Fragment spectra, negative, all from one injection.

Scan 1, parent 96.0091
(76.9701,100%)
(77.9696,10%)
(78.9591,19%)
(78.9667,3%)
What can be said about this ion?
Best ion formula, uncertain: C4H2NO2-. Much of the strong signal is not assigned to this ion. The spectrum may be mixed. Observed at 6.8 min. Collision energy 30.

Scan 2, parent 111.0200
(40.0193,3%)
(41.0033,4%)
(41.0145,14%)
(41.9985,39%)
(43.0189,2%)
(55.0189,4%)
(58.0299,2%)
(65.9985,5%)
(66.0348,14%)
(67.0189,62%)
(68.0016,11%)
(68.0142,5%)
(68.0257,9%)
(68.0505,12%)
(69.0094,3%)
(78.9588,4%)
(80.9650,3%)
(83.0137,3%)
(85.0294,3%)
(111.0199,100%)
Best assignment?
C4H3N2O2-; most likely C4H4N2O2 as [M-H]-. No structure assigned. The spectrum may be mixed. Observed at 6.8 min. Collision energy 30.

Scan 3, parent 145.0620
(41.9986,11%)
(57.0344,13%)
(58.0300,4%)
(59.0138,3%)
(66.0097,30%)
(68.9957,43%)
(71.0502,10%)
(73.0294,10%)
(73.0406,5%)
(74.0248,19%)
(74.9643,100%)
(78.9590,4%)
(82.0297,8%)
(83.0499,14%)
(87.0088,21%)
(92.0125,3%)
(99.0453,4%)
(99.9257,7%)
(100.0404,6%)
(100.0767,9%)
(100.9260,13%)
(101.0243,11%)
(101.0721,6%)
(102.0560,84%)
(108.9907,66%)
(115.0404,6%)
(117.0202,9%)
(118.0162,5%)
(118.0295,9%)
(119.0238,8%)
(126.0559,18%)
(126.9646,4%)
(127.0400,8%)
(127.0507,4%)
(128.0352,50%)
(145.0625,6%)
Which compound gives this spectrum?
C5H9N2O3-; most likely C5H10N2O3 as [M-H]-. No structure assigned. The spectrum may be mixed. Observed at 6.8 min. Collision energy 30.

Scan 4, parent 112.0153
(41.0145,62%)
(41.9985,100%) CNO- (C2H2N2O lost)
(67.0189,72%)
(68.0016,24%) C2N2O-•
(68.0143,9%)
(68.0505,20%)
(68.9956,41%)
(95.9523,26%)
(110.0363,9%)
(112.0147,57%) C3H2N3O2- (precursor)
Which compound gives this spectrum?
C3H2N3O2-; most likely C3H3N3O2 as [M-H]-. No structure assigned. (p = 0.86) The spectrum may be mixed. Observed at 6.8 min. Collision energy 30.
Structure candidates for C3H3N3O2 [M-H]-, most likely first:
  18% 2-amino-1H-imidazole-4,5-dione, NC1=NC(=O)C(=O)N1
  10% 1H-1,3,5-triazine-2,4-dione, O=c1nc[nH]c(=O)[nH]1
  6% 2H-1,2,4-triazine-3,5-dione, O=c1cn[nH]c(=O)[nH]1
  66% not listed

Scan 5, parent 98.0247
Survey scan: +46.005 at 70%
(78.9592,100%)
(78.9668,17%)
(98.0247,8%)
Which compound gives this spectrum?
Best ion formula, uncertain: C4H4NO2-. Much of the strong signal is not assigned to this ion. Observed at 6.8 min. Collision energy 30.

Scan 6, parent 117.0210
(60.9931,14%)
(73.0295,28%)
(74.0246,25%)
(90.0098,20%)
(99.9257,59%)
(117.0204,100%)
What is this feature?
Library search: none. Formula: undetermined. Neutral losses: HCN to 90.0098. Small ions: 73.0295 C3H5O2-. The spectrum may be mixed. Observed at 6.8 min. Collision energy 30.

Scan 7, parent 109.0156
(41.9987,15%) CNO- (C2HN3 lost)
(66.0100,23%)
(66.0351,28%)
(109.0154,100%) C3HN4O- (precursor)
Identity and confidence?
The ion is C3HN4O-. (p = 0.99). Observed at 6.8 min. Collision energy 30.

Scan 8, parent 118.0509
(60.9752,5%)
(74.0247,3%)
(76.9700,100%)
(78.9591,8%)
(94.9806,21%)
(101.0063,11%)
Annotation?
Best ion formula, uncertain: C4H8NO3-. Much of the strong signal is not assigned to this ion. The spectrum may be mixed. Observed at 6.8 min. Collision energy 30.

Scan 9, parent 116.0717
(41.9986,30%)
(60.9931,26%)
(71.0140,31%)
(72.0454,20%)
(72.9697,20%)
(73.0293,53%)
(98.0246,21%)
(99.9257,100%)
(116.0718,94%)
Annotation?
C5H10NO2-; most likely C5H11NO2 as [M-H]-. No structure assigned. The spectrum may be mixed. Observed at 6.8 min. Collision energy 30.

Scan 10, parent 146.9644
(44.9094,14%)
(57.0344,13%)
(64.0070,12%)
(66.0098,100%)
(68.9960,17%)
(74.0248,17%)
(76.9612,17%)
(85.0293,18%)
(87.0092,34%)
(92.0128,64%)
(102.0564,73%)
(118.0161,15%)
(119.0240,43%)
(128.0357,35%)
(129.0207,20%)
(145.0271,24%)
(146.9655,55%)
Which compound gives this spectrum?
Best ion formula, uncertain: C3HClF3O-. The selected precursor is its M+2 isotope peak. The spectrum may be mixed. Observed at 6.8 min. Collision energy 30.

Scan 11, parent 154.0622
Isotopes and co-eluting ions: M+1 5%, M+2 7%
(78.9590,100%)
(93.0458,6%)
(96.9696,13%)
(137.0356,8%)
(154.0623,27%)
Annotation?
The ion is C6H8N3O2-. Much of the strong signal is not assigned to this ion. Observed at 6.8 min. Collision energy 30.

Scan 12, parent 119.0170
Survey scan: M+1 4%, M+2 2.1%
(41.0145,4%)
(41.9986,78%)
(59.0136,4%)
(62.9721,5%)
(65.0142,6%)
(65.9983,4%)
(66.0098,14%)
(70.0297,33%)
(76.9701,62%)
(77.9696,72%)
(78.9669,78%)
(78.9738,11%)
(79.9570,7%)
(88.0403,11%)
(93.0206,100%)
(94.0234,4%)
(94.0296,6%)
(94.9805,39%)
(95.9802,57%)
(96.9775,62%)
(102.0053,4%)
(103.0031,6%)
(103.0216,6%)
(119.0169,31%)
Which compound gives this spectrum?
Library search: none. Formula: undetermined. Neutral losses: C3H6 to 76.9701. Observed at 6.9 min. Collision energy 30.

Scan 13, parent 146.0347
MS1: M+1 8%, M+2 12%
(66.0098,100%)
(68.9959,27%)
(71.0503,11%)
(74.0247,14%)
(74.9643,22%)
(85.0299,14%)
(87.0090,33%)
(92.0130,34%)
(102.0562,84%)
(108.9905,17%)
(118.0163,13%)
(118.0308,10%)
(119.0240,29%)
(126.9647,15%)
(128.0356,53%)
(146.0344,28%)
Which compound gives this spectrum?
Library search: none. Formula: undetermined. Neutral losses: HCN to 119.0240. Small ions: 87.0090 C3H3O3-, 85.0299 C4H5O2-, 74.0247 C2H4NO2-. Observed at 6.9 min. Collision energy 30.

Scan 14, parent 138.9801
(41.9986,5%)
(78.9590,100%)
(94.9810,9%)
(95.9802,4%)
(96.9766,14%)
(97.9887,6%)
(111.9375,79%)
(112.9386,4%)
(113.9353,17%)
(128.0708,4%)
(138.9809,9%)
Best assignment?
The ion is C2H4O5P-. The spectrum may be mixed. Observed at 6.9 min. Collision energy 30.

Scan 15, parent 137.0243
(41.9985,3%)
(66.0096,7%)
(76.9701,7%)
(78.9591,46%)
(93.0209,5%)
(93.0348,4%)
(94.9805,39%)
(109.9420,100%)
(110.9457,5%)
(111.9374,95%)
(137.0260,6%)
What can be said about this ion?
C7H5O3-; most likely C7H6O3 as [M-H]-. No structure assigned. Much of the strong signal is not assigned to this ion. The spectrum may be mixed. Observed at 6.9 min. Collision energy 30.

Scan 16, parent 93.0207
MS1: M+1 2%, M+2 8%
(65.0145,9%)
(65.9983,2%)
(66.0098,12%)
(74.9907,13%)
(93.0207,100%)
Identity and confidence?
C3HN4-; most likely C3H2N4 as [M-H]-. No structure assigned. Observed at 6.9 min. Collision energy 30.

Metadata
Instrument: Thermo Orbitrap Exploris 120
Preparation in this study: Cells scraped in cold 80% methanol, sonicated, dried under nitrogen, reconstituted; HILIC (BEH Amide) negative-mode Orbitrap Exploris 120, m/z 70-1050, MS2 HCD; pooled QC injected every 10 runs.
Run type: pooled QC
This injection: material: Tumor cells; chromatography: HILIC; ACQUITY UPLC BEH Amide (150 x 2.1 mm, 1.7 μm)
Study: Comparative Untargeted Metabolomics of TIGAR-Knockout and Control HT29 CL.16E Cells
